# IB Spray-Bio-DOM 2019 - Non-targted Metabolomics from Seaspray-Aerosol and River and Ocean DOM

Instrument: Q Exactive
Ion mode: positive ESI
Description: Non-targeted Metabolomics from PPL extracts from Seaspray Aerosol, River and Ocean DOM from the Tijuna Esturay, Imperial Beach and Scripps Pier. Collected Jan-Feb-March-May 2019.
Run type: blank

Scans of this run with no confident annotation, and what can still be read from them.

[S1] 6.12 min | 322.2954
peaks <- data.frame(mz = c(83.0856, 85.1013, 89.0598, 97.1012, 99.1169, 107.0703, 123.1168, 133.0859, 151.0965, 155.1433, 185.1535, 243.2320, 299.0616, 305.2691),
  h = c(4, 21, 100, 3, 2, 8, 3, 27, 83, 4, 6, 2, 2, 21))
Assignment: Tentatively 2-[2-(2-undecoxyethoxy)ethoxy]ethanol, CCCCCCCCCCCOCCOCCOCCO or a related isomer (C17H36O4, [M+NH4]+). Estimated probability 0.69.
Possible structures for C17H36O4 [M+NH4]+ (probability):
  2-[2-(2-undecoxyethoxy)ethoxy]ethanol, CCCCCCCCCCCOCCOCCOCCO (0.69)
  2-[2-[2-(9-methyldecoxy)ethoxy]ethoxy]ethanol, CC(C)CCCCCCCCOCCOCCOCCO (0.07)
  not listed (0.24)
Peak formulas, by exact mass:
  85.1013 C6H13+
  107.0703 C4H11O3+
  151.0965 C6H15O4+
  305.2691 C17H37O4+ (loss of NH3)

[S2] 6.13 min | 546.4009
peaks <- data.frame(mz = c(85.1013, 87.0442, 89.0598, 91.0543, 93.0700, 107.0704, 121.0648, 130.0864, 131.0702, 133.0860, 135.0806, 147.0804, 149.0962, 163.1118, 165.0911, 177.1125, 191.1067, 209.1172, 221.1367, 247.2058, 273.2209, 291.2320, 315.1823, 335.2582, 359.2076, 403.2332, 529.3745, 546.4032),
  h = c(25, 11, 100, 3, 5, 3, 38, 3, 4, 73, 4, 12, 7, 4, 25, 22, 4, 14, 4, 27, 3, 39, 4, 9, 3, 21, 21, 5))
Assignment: Tentatively CCCCCCCCCc1ccc(OCCOCCOCCOCCOCCOCCOCCO)cc1 or a related isomer (C29H52O8, [M+NH4]+). Likely class: Benzene and substituted derivatives. Estimated probability 0.52.
Possible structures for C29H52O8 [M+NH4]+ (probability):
  CCCCCCCCCc1ccc(OCCOCCOCCOCCOCCOCCOCCO)cc1 (0.22)
  CCCCCCC(C)(C)c1ccc(OCCOCCOCCOCCOCCOCCOCCO)cc1 (0.18)
  not listed (0.60)
Peak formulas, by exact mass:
  85.1013 C6H13+
  87.0442 C4H7O2+
  93.0700 C7H9+
  121.0648 C8H9O+
  131.0702 C6H11O3+
  147.0804 C10H11O+
  149.0962 C10H13O+
  163.1118 C11H15O+
  165.0911 C10H13O2+
  209.1172 C12H17O3+
  247.2058 C17H27O+
  291.2320 C19H31O2+
  403.2332 C20H35O8+
  529.3745 C29H53O8+ (loss of NH3)
  546.4032 precursor

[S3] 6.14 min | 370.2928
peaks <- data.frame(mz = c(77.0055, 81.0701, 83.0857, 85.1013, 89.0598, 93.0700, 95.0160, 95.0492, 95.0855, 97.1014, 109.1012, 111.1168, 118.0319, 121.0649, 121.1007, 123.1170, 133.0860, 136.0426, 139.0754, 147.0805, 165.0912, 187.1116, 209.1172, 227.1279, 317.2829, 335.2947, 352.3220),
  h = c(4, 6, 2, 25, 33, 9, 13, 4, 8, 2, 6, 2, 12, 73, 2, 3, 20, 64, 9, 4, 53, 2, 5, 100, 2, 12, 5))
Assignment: By mass alone: 133.0860 C6H13O3+, 121.0649 C8H9O+, 109.1012 C8H13+, 95.0855 C7H11+, 93.0700 C7H9+, 89.0598 C4H9O2+, 85.1013 C6H13+, 81.0701 C6H9+. Often a marker: 133.0860 (polyethylene glycol unit), 89.0598 (polyethylene glycol unit); isomers are possible.

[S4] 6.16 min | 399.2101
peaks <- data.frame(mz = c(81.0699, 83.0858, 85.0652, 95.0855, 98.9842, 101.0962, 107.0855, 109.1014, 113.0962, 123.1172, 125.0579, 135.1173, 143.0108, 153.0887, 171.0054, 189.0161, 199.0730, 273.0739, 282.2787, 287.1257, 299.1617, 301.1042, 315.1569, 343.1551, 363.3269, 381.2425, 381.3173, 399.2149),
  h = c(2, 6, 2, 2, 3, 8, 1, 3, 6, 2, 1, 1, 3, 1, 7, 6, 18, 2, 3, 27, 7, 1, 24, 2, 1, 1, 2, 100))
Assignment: Tentative formulas, best first: C17H32N2NaO7+ (82% of fragment height). By mass alone: 123.1172 C9H15+, 113.0962 C7H13O+, 109.1014 C8H13+, 101.0962 C6H13O+, 95.0855 C7H11+, 85.0652 C5H9O+, 83.0858 C6H11+, 81.0699 C6H9+.

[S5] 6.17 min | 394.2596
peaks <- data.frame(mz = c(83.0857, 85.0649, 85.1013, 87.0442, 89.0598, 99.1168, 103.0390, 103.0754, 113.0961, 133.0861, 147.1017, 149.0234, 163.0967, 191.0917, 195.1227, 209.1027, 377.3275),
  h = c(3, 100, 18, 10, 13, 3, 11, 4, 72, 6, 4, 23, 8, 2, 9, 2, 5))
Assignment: Ion formula probably C22H36NO5+. Estimated probability 0.73.
Peak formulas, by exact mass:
  85.0649 C5H9O+
  85.1013 C6H13+
  87.0442 C4H7O2+
  103.0390 C4H7O3+
  113.0961 C7H13O+
  149.0234 C8H5O3+
  163.0967 C7H15O4+
  195.1227 C8H19O5+

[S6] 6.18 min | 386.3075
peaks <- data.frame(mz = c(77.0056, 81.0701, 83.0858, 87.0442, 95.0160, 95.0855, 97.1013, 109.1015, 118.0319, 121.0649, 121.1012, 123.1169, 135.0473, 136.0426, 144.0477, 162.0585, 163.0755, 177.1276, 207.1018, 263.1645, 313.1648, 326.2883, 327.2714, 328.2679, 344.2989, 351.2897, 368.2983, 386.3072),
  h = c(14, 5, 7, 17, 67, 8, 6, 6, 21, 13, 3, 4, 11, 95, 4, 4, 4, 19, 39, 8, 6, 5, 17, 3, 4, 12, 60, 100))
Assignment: Tentative formulas, best first: C22H44NO2S+ (82% of fragment height). The first would be C22H43NO2S as [M+H]+. Under C22H44NO2S+: assigned ions: 368.2983 C22H42NOS+, 344.2989 C20H42NOS+, 327.2714 C20H39OS+, 326.2883 C20H40NS+, 177.1276 C12H17O+, 162.0585 C6H12NO2S+, 144.0477 C6H10NOS+, 136.0426 C4H10NO2S+, 135.0473 C5H11O2S+, 123.1169 C9H15+, 121.0649 C8H9O+, 118.0319 C4H8NOS+, 109.1015 C8H13+, 97.1013 C7H13+, 95.0855 C7H11+, 95.0160 C2H7O2S+, 87.0442 C4H7O2+, 83.0858 C6H11+, 81.0701 C6H9+, 77.0056 C2H5OS+. Precursor loses H2O to 368.2983.

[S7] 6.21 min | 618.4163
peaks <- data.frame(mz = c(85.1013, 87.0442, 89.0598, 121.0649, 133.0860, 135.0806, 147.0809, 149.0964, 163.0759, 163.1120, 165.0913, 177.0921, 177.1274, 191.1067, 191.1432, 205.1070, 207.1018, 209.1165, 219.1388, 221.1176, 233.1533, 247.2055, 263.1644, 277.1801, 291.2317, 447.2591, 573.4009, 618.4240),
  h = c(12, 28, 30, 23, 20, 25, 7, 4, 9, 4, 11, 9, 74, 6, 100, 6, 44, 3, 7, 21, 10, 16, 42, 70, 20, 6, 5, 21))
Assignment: By mass alone: 165.0913 C10H13O2+, 135.0806 C9H11O+, 133.0860 C6H13O3+, 121.0649 C8H9O+, 89.0598 C4H9O2+, 87.0442 C4H7O2+, 85.1013 C6H13+. Often a marker: 133.0860 (polyethylene glycol unit), 89.0598 (polyethylene glycol unit); isomers are possible.

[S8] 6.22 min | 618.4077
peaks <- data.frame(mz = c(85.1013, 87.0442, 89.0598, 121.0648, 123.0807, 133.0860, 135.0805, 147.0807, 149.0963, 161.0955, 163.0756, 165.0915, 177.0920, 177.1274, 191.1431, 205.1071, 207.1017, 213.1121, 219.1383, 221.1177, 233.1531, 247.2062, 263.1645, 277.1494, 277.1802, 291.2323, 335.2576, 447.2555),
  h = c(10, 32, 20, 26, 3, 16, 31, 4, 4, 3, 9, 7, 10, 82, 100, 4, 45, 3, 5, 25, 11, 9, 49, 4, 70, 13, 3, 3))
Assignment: By mass alone: 165.0915 C10H13O2+, 135.0805 C9H11O+, 133.0860 C6H13O3+, 121.0648 C8H9O+, 89.0598 C4H9O2+, 87.0442 C4H7O2+, 85.1013 C6H13+. Often a marker: 133.0860 (polyethylene glycol unit), 89.0598 (polyethylene glycol unit); isomers are possible.

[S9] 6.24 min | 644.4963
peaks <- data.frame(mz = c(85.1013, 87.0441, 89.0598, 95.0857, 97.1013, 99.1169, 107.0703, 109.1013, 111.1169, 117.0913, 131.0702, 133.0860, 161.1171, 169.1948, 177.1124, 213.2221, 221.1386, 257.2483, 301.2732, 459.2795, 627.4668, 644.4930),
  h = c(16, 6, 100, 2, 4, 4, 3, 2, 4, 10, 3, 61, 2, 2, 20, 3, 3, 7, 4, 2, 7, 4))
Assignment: Tentatively CCCCCCCCCCCCOCCOCCOCCOCCOCCOCCOCCOCCOCCOCCO or a related isomer (C32H66O11, [M+NH4]+). Estimated probability 0.67.
Possible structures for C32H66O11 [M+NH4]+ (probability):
  CCCCCCCCCCCCOCCOCCOCCOCCOCCOCCOCCOCCOCCOCCO (0.67)
  CC(C)CC(C)CC(CC(C)C)OCCOCCOCCOCCOCCOCCOCCOCCOCCOCCO (0.03)
  not listed (0.30)
Peak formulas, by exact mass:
  85.1013 C6H13+
  87.0441 C4H7O2+
  89.0598 C4H9O2+
  117.0913 C6H13O2+
  133.0860 C6H13O3+
  177.1124 C8H17O4+
  257.2483 C16H33O2+
  301.2732 C18H37O3+
  627.4668 C32H67O11+ (loss of NH3)
  644.4930 precursor

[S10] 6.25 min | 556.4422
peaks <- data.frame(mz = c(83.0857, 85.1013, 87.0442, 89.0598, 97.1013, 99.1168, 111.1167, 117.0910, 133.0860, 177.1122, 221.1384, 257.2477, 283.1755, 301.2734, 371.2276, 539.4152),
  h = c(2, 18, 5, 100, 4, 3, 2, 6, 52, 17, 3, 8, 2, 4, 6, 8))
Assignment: Tentatively Octaethylene glycol monododecyl ether, CCCCCCCCCCCCOCCOCCOCCOCCOCCOCCOCCOCCO or a related isomer (C28H58O9, [M+NH4]+). Estimated probability 0.58.
Possible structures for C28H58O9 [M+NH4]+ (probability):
  Octaethylene glycol monododecyl ether, CCCCCCCCCCCCOCCOCCOCCOCCOCCOCCOCCOCCO (0.58)
  not listed (0.42)
Peak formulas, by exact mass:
  85.1013 C6H13+
  87.0442 C4H7O2+
  89.0598 C4H9O2+
  117.0910 C6H13O2+
  133.0860 C6H13O3+
  177.1122 C8H17O4+
  257.2477 C16H33O2+
  301.2734 C18H37O3+
  371.2276 C16H35O9+
  539.4152 C28H59O9+ (loss of NH3)

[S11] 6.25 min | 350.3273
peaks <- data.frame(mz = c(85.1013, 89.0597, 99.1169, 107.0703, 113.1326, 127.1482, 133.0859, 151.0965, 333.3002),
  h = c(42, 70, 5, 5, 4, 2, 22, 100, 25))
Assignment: Tentatively 2-[2-(2-tridecoxyethoxy)ethoxy]ethanol, CCCCCCCCCCCCCOCCOCCOCCO or a related isomer (C19H40O4, [M+NH4]+). Estimated probability 0.57.
Possible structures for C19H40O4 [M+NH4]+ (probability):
  2-[2-(2-tridecoxyethoxy)ethoxy]ethanol, CCCCCCCCCCCCCOCCOCCOCCO (0.57)
  not listed (0.43)
Peak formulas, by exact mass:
  85.1013 C6H13+
  99.1169 C7H15+
  107.0703 C4H11O3+
  151.0965 C6H15O4+
  333.3002 C19H41O4+ (loss of NH3)

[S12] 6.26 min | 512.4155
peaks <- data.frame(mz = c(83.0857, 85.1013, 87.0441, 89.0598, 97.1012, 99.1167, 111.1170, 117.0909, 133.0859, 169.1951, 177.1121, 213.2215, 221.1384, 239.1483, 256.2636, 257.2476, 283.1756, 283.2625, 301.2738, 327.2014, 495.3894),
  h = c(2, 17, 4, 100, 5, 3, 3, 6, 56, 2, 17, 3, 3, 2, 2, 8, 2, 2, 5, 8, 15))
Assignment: [M+NH4]+ of C26H54O8; probably Dodecylheptaglycol, CCCCCCCCCCCCOCCOCCOCCOCCOCCOCCOCCO or a near isomer. Estimated probability 0.70.
Possible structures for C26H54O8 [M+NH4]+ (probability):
  Dodecylheptaglycol, CCCCCCCCCCCCOCCOCCOCCOCCOCCOCCOCCO (0.70)
  not listed (0.30)
Peak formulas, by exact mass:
  85.1013 C6H13+
  89.0598 C4H9O2+
  97.1012 C7H13+
  117.0909 C6H13O2+
  133.0859 C6H13O3+
  177.1121 C8H17O4+
  257.2476 C16H33O2+
  327.2014 C14H31O8+
  495.3894 C26H55O8+ (loss of NH3)

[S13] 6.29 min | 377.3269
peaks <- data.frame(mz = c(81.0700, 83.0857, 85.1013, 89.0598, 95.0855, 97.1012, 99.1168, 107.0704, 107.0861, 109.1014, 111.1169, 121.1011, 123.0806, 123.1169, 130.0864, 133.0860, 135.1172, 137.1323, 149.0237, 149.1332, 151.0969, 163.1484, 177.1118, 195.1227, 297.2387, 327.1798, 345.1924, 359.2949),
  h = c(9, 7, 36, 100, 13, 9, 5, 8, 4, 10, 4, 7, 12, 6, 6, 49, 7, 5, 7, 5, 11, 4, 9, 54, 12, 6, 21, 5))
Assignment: Tentatively 2-[2-[2-(2-tridecoxyethoxy)ethoxy]ethoxy]ethanol, CCCCCCCCCCCCCOCCOCCOCCOCCO or a related isomer (C21H44O5, [M+H]+). Likely class: Organooxygen compounds. Estimated probability 0.59.
Possible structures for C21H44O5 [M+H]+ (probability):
  2-[2-[2-(2-tridecoxyethoxy)ethoxy]ethoxy]ethanol, CCCCCCCCCCCCCOCCOCCOCCOCCO (0.59)
  not listed (0.41)
Peak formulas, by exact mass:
  81.0700 C6H9+
  83.0857 C6H11+
  85.1013 C6H13+
  95.0855 C7H11+
  97.1012 C7H13+
  99.1168 C7H15+
  107.0704 C4H11O3+
  107.0861 C8H11+
  109.1014 C8H13+
  111.1169 C8H15+
  121.1011 C9H13+
  123.0806 C8H11O+
  123.1169 C9H15+
  135.1172 C10H15+
  137.1323 C10H17+
  149.1332 C11H17+
  151.0969 C6H15O4+
  163.1484 C12H19+
  195.1227 C8H19O5+

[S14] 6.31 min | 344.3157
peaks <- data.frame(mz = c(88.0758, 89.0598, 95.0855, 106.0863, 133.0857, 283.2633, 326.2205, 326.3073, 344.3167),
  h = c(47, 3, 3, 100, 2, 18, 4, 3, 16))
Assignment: [M+H]+ of C20H41NO3; probably N,N-bis(2-hydroxyethyl)hexadecanamide, CCCCCCCCCCCCCCCC(=O)N(CCO)CCO or a near isomer. Likely class: Fatty Acyls. Estimated probability 0.78.
Possible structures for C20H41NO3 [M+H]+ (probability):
  N,N-bis(2-hydroxyethyl)hexadecanamide, CCCCCCCCCCCCCCCC(=O)N(CCO)CCO (0.78)
  not listed (0.22)
Peak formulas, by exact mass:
  88.0758 C4H10NO+
  106.0863 C4H12NO2+
  283.2633 C18H35O2+ (loss of C2H7NO)
  344.3167 precursor

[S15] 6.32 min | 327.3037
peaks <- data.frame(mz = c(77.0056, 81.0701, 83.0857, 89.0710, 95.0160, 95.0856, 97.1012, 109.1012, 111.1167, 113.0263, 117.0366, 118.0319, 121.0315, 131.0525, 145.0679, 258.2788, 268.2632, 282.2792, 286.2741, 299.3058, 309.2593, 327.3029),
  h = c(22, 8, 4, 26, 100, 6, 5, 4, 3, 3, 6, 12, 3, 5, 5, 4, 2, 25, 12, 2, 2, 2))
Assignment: By mass alone: 95.0856 C7H11+, 89.0710 C3H9N2O+, 81.0701 C6H9+.

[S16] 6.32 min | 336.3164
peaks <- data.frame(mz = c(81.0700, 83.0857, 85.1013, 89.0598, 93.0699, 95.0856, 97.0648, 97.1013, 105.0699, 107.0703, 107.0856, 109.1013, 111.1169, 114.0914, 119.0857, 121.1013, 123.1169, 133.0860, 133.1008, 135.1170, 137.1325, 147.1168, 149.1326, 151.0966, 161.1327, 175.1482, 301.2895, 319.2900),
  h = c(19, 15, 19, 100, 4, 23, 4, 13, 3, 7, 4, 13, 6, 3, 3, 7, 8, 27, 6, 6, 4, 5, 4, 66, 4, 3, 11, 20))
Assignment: Precursor loses NH3 to 319.2900. By mass alone: 135.1170 C10H15+, 133.1008 C10H13+, 133.0860 C6H13O3+, 123.1169 C9H15+, 121.1013 C9H13+, 111.1169 C8H15+, 109.1013 C8H13+, 107.0703 C4H11O3+, 97.1013 C7H13+, 95.0856 C7H11+, 89.0598 C4H9O2+, 85.1013 C6H13+, 83.0857 C6H11+, 81.0700 C6H9+. Often a marker: 133.0860 (polyethylene glycol unit), 89.0598 (polyethylene glycol unit); isomers are possible.

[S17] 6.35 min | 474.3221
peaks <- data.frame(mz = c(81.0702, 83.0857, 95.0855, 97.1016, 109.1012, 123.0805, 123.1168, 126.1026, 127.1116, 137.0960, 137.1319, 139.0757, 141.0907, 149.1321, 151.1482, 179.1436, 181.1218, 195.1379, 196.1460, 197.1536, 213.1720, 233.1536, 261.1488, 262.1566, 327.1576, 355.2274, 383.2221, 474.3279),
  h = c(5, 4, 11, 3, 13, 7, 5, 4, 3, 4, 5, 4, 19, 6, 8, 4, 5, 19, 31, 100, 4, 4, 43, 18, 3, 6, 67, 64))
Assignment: Tentative formulas, best first: C28H44NO5+ (86% of fragment height). Under C28H44NO5+: main product ions: 355.2274 C23H31O3+, 261.1488 C16H21O3+, 197.1536 C12H21O2+, 195.1379 C12H19O2+, 181.1218 C11H17O2+, 151.1482 C11H19+, 149.1321 C11H17+, 141.0907 C8H13O2+, 139.0757 C8H11O2+, 137.1319 C10H17+, 137.0960 C9H13O+, 123.1168 C9H15+, 123.0805 C8H11O+, 109.1012 C8H13+, 95.0855 C7H11+, 81.0702 C6H9+.

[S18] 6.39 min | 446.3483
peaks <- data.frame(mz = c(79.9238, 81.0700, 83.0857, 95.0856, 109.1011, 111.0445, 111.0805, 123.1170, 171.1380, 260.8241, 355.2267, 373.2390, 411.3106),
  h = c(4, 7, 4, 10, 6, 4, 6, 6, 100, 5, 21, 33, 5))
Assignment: By mass alone: 171.1380 C10H19O2+, 123.1170 C9H15+, 111.0805 C7H11O+, 109.1011 C8H13+, 95.0856 C7H11+, 81.0700 C6H9+.

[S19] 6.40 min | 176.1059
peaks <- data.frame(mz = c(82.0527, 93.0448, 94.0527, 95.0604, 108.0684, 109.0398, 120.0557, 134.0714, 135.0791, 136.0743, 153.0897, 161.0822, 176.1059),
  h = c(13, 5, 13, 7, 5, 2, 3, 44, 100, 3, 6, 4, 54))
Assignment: By mass alone: 134.0714 C7H8N3+.
